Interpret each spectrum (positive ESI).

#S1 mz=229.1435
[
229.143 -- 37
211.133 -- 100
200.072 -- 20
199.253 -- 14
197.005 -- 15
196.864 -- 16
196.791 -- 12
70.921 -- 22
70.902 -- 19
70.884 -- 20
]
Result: Tentative composition C12H21O4+. Much of the strong signal is not assigned to this ion. Retention time: 6.6 min.

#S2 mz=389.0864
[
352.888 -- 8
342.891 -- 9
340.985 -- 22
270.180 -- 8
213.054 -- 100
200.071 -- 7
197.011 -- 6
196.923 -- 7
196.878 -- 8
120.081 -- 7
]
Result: Tentative composition C19H17O9+. Retention time: 6.6 min.
Possible structures for C19H16O9 [M+H]+ (probability): O=C(O)C1OC(Oc2ccc3oc4ccccc4c(=O)c3c2)C(O)C(O)C1O (0.10) | other (0.90)
Fragment ions: 213.054 C13H9O3+

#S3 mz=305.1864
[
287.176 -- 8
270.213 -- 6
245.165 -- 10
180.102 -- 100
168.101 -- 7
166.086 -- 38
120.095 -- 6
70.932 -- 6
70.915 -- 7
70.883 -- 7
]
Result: Ion C17H25N2O3+, likely [M+H]+ of C17H24N2O3; structure open. A better scan would help confirm this. Retention time: 6.6 min.
Fragment ions: 166.086 C9H12NO2+ | 168.101 C9H14NO2+ | 180.102 C10H14NO2+ | 245.165 C15H21N2O+ (C2H4O2 lost)

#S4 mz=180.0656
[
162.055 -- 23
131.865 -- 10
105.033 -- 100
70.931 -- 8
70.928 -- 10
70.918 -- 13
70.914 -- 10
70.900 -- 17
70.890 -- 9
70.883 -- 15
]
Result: [M+H]+ of C9H9NO3; probably Hippuric acid, O=C(O)CNC(=O)c1ccccc1 or a near isomer. Retention time: 6.8 min.
Possible structures for C9H9NO3 [M+H]+ (probability): Hippuric acid, O=C(O)CNC(=O)c1ccccc1 (0.36) | other (0.64)
Fragment ions: 105.033 C7H5O+ (C2H5NO2 lost) | 162.055 C9H8NO2+ (H2O lost)

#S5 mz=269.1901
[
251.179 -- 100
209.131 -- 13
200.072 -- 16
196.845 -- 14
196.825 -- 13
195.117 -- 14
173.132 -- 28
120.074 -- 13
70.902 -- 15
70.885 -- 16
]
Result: Tentative composition C19H25O+. Retention time: 7.3 min.
Possible structures for C19H26O2 [M+H-H2O]+ (probability): 6-Dehydrotestosterone, CC12CCC(=O)C=C1C=CC1C2CCC2(C)C(O)CCC12 (0.30) | other (0.70)
Fragment ions: 173.132 C13H17+ (C6H8O lost) | 195.117 C15H15+ (C4H10O lost) | 209.131 C16H17+ (C3H8O lost) | 251.179 C19H23+ (H2O lost)

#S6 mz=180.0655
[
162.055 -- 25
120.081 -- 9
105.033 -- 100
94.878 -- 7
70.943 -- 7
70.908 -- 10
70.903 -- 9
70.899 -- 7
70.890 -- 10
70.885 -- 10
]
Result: Tentatively Hippuric acid, O=C(O)CNC(=O)c1ccccc1 or a related isomer (C9H9NO3, [M+H]+). Retention time: 7.6 min.
Possible structures for C9H9NO3 [M+H]+ (probability): Hippuric acid, O=C(O)CNC(=O)c1ccccc1 (0.36) | other (0.64)
Fragment ions: 105.033 C7H5O+ (C2H5NO2 lost) | 162.055 C9H8NO2+ (H2O lost)

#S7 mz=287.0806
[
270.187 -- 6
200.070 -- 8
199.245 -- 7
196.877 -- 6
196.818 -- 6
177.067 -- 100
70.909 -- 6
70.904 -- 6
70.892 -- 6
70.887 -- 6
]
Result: Tentatively CCC1(COP(C)(=O)OC)COP(C)(=O)OC1 (C9H20O6P2, [M+H]+). A better scan would help confirm this. Retention time: 7.8 min.
Possible structures for C9H20O6P2 [M+H]+ (probability): CCC1(COP(C)(=O)OC)COP(C)(=O)OC1 (0.66) | other (0.34)
Fragment ions: 177.067 C7H14O3P+

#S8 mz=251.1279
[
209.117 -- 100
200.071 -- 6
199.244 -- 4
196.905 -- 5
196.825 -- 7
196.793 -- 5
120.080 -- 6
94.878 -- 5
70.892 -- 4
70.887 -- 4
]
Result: Tentative composition C14H19O4+. Retention time: 8.6 min.
Possible structures for C14H20O5 [M+H-H2O]+ (probability): CCCCCc1oc(CCC(=O)O)c(C(=O)O)c1C (0.12) | other (0.88)
Fragment ions: 209.117 C12H17O3+ (C2H2O lost)

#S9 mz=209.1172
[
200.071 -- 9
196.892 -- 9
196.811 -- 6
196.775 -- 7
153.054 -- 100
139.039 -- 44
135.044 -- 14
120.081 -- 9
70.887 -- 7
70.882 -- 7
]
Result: Ion formula C12H17O3+; adduct and structure open. A better scan would help confirm this. Retention time: 8.6 min.
Possible structures for C12H16O3 [M+H]+ (probability): Primin, CCCCCC1=CC(=O)C=C(OC)C1=O (0.12) | other (0.88)
Fragment ions: 135.044 C8H7O2+ (C4H10O lost) | 139.039 C7H7O3+ (C5H10 lost) | 153.054 C8H9O3+ (C4H8 lost)

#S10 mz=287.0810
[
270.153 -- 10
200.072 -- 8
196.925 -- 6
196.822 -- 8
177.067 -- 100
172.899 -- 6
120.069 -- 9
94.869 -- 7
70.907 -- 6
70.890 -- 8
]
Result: Tentatively CCC1(COP(C)(=O)OC)COP(C)(=O)OC1 (C9H20O6P2, [M+H]+). A better scan would help confirm this. Retention time: 8.7 min.
Possible structures for C9H20O6P2 [M+H]+ (probability): CCC1(COP(C)(=O)OC)COP(C)(=O)OC1 (0.59) | other (0.41)
Fragment ions: 177.067 C7H14O3P+

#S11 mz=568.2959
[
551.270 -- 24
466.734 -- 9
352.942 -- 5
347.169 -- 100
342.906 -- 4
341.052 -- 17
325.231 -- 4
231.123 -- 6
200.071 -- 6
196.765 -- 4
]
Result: Losses from the precursor: NH3 to 551.270. Ranked ion formulas (unconfirmed): C25H46NO13+ (score 0.63, explains 41%). If right, neutral C25H42O13, [M+NH4]+. Under C25H46NO13+: fragment formulas: 551.270 C25H43O13+, 347.169 C16H27O8+, 231.123 C11H19O5+. Retention time: 8.7 min.

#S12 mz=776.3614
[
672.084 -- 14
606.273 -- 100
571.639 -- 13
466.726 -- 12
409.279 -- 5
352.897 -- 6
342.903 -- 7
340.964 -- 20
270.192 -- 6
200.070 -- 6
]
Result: Tentatively Cobicistat, CC(C)c1nc(CN(C)C(=O)NC(CCN2CCOCC2)C(=O)NC(CCC(Cc2ccccc2)NC(=O)OCc2cncs2)Cc2ccccc2)cs1 (C40H53N7O5S2, [M+H]+). Retention time: 9.0 min.
Possible structures for C40H53N7O5S2 [M+H]+ (probability): Cobicistat, CC(C)c1nc(CN(C)C(=O)NC(CCN2CCOCC2)C(=O)NC(CCC(Cc2ccccc2)NC(=O)OCc2cncs2)Cc2ccccc2)cs1 (0.61) | CC(C)c1nc(CN(C)C(=O)NC(CCN2CCC(O)C2)C(=O)NC(CCC(Cc2ccccc2)NC(=O)OCc2cncs2)Cc2ccccc2)cs1 (0.05) | other (0.34)
Fragment ions: 270.192 C12H24N5O2+ | 606.273 C32H40N5O5S+

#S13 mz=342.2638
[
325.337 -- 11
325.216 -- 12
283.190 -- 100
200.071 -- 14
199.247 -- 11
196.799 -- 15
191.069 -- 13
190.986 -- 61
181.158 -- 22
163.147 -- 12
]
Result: Ion formula C19H36NO4+; adduct and structure open. Retention time: 9.0 min.

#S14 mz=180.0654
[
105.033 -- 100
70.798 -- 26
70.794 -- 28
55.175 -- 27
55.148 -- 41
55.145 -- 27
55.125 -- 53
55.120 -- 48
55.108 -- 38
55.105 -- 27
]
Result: [M+H]+ of C9H9NO3: Hippuric acid, O=C(O)CNC(=O)c1ccccc1. Much of the strong signal is not assigned to this ion. Retention time: 9.2 min.

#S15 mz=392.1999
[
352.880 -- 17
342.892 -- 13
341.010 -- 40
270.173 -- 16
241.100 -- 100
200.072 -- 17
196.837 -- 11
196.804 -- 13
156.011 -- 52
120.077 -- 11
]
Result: Tentative composition C20H30N3O3S+. Retention time: 9.3 min.
Possible structures for C20H29N3O3S [M+H]+ (probability): CC(C)CN(CC(O)C(N)Cc1ccccc1)S(=O)(=O)c1ccc(N)cc1 (0.32) | CC(C)CN(CCC(N)Cc1ccc(O)cc1)S(=O)(=O)c1ccc(N)cc1 (in silico) (0.07) | other (0.61)
Fragment ions: 120.077 C3H10N3O2+ | 156.011 C6H6NO2S+ | 241.100 C11H17N2O2S+ | 270.173 C17H22N2O+•

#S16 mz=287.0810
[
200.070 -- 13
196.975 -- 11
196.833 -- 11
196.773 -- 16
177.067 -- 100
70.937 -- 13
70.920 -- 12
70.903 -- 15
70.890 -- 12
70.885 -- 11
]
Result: Tentative composition C9H21O6P2+. A better scan would help confirm this. Retention time: 9.6 min.

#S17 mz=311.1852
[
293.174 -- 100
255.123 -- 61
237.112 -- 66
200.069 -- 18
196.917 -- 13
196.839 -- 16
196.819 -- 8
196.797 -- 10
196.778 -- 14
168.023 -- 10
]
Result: Tentative composition C17H27O5+. A better scan would help confirm this. Retention time: 9.7 min.
Fragment ions: 237.112 C13H17O4+ (C4H10O lost) | 255.123 C13H19O5+ (C4H8 lost) | 293.174 C17H25O4+ (H2O lost)

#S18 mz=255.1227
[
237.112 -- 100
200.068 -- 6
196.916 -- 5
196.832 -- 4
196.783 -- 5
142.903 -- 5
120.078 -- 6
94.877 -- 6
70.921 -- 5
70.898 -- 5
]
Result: Ion C13H19O5+, likely [M+H]+ of C13H18O5; structure open. Retention time: 9.7 min.
Fragment ions: 237.112 C13H17O4+ (H2O lost)

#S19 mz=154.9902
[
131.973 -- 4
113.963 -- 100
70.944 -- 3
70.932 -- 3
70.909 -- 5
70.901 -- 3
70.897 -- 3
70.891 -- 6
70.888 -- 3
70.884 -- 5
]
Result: Reads as inorganic or metal-containing ion. Retention time: 10.3 min.

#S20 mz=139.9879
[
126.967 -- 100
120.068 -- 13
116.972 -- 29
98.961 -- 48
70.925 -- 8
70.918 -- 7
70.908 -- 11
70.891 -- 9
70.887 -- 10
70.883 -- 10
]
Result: Reads as inorganic or metal-containing ion. Retention time: 10.4 min.

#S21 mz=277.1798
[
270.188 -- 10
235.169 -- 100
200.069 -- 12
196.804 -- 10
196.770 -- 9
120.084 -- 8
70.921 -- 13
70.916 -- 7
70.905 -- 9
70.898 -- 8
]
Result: Tentative composition C17H25O3+. Retention time: 10.8 min.
Fragment ions: 235.169 C15H23O2+ (C2H2O lost)

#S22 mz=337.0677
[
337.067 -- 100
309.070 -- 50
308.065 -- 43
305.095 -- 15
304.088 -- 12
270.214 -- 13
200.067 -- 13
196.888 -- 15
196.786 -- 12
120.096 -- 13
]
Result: Tentative composition C23H13OS+. A better scan would help confirm this. Retention time: 10.8 min.

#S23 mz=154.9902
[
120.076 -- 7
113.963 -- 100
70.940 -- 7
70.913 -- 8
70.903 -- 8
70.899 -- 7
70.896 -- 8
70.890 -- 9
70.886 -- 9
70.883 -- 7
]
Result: Reads as inorganic or metal-containing ion. Retention time: 11.2 min.

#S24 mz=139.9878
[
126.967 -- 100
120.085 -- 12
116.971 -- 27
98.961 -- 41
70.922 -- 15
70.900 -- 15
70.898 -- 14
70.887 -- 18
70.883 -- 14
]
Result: Reads as inorganic or metal-containing ion. Retention time: 11.2 min.

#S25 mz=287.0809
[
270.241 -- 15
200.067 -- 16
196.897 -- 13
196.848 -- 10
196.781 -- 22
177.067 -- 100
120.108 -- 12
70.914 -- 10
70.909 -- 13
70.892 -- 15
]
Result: Tentative composition C9H21O6P2+. A better scan would help confirm this. Retention time: 11.7 min.

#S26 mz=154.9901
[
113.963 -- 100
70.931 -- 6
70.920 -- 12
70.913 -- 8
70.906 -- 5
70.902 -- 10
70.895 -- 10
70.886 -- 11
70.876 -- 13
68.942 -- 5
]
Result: Reads as inorganic or metal-containing ion. Retention time: 11.9 min.

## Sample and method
Source: Homo sapiens
Instrument: LTQ Orbitrap
Treatment: bilberry (Vaccinium myrtillus) supplement
Method: positive ionization, DDA, LTQ Orbitrap
Material: urine
Time: 240 min
Study: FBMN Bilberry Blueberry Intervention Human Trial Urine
